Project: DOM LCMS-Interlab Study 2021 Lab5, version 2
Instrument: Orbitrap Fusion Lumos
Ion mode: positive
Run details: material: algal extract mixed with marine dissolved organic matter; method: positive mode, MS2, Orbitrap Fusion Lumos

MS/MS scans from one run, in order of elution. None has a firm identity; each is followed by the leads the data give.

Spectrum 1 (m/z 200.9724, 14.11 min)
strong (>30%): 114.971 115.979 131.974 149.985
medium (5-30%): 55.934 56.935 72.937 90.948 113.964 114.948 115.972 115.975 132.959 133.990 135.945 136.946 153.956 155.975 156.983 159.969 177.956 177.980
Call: Reads as inorganic or metal-containing ion. (p = 0.65)

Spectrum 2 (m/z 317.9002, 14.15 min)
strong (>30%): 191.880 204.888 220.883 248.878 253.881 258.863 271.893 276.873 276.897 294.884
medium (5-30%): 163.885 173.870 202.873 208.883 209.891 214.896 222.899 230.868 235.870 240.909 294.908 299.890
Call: Reads as inorganic or metal-containing ion. (p = 0.80)

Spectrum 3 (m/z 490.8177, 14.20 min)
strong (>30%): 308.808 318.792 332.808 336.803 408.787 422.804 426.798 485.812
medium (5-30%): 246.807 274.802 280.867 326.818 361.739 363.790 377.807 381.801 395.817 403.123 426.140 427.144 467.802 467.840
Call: Reads as inorganic or metal-containing ion. (p = 0.80)

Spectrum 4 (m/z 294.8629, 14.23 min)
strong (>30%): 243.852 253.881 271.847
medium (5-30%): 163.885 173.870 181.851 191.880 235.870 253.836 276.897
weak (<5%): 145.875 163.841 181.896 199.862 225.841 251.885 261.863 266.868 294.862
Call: Reads as inorganic or metal-containing ion. (p = 0.80)

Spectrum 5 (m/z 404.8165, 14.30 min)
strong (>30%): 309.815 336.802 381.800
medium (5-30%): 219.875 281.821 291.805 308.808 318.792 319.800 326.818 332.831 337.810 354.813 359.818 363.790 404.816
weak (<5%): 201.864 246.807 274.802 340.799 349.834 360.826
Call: Reads as inorganic or metal-containing ion. (p = 0.80)

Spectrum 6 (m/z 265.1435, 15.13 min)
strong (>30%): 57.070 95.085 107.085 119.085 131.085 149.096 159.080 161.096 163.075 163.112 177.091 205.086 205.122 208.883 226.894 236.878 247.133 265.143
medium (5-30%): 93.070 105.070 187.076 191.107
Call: Likely formula C15H20O4 ([M+H]+, ion C15H21O4+). (p = 0.83).
Peak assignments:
57.070 = C4H9+
93.070 = C7H9+
95.085 = C7H11+
105.070 = C8H9+
107.085 = C8H11+
119.085 = C9H11+
131.085 = C10H11+
149.096 = C10H13O+
159.080 = C11H11O+
161.096 = C11H13O+
163.075 = C10H11O2+
163.112 = C11H15O+
177.091 = C11H13O2+ (C4H8O2 lost)
187.076 = C12H11O2+ (C3H10O2 lost)
191.107 = C12H15O2+ (C3H6O2 lost)
205.086 = C12H13O3+ (C3H8O lost)
205.122 = C13H17O2+ (C2H4O2 lost)
247.133 = C15H19O3+ (H2O lost)
265.143 = C15H21O4+ (precursor)

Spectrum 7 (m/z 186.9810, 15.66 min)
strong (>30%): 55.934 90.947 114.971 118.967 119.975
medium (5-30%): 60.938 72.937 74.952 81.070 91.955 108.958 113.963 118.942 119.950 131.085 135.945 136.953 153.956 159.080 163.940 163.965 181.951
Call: Reads as inorganic or metal-containing ion. (p = 0.80)

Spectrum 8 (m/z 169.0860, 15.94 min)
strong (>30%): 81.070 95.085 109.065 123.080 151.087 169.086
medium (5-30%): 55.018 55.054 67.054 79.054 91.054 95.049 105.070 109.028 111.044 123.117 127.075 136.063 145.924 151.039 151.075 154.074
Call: Likely formula C9H12O3 ([M+H]+, ion C9H13O3+). A better scan would help confirm this. (p = 0.78).
Peak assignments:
55.018 = C3H3O+
55.054 = C4H7+
67.054 = C5H7+
79.054 = C6H7+ (C3H6O3 lost)
81.070 = C6H9+ (C3H4O3 lost)
91.054 = C7H7+ (C2H6O3 lost)
95.049 = C6H7O+ (C3H6O2 lost)
95.085 = C7H11+ (C2H2O3 lost)
105.070 = C8H9+ (CH2O2 + H2O lost)
109.028 = C6H5O2+ (C3H8O lost)
109.065 = C7H9O+ (C2H4O2 lost)
111.044 = C6H7O2+ (C3H6O lost)
123.080 = C8H11O+ (CH2O2 lost)
127.075 = C7H11O2+ (C2H2O lost)
151.075 = C9H11O2+ (H2O lost)
169.086 = C9H13O3+ (precursor)

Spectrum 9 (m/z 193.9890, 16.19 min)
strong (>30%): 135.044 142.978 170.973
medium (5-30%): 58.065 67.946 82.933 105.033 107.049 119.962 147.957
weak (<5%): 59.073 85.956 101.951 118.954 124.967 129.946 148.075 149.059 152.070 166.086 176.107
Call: No confident formula. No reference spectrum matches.

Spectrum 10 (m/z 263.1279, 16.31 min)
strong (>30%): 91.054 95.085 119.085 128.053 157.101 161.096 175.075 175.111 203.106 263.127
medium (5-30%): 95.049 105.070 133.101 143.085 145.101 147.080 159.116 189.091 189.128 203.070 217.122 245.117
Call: Ion formula C15H19O4+; adduct and structure open. (p = 1.00).
Peak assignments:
91.054 = C7H7+
95.049 = C6H7O+
95.085 = C7H11+
105.070 = C8H9+
119.085 = C9H11+
133.101 = C10H13+
143.085 = C11H11+
145.101 = C11H13+
147.080 = C10H11O+
157.101 = C12H13+
159.116 = C12H15+
161.096 = C11H13O+
175.075 = C11H11O2+ (C4H8O2 lost)
175.111 = C12H15O+ (C3H4O3 lost)
189.091 = C12H13O2+ (C3H6O2 lost)
189.128 = C13H17O+ (C2H2O3 lost)
203.070 = C12H11O3+ (C3H8O lost)
203.106 = C13H15O2+ (C2H4O2 lost)
217.122 = C14H17O2+ (CH2O2 lost)
245.117 = C15H17O3+ (H2O lost)
263.127 = C15H19O4+ (precursor)

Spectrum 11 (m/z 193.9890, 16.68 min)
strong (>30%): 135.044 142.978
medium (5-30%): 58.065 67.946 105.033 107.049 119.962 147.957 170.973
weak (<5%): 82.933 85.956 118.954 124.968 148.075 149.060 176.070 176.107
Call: No confident formula. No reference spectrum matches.
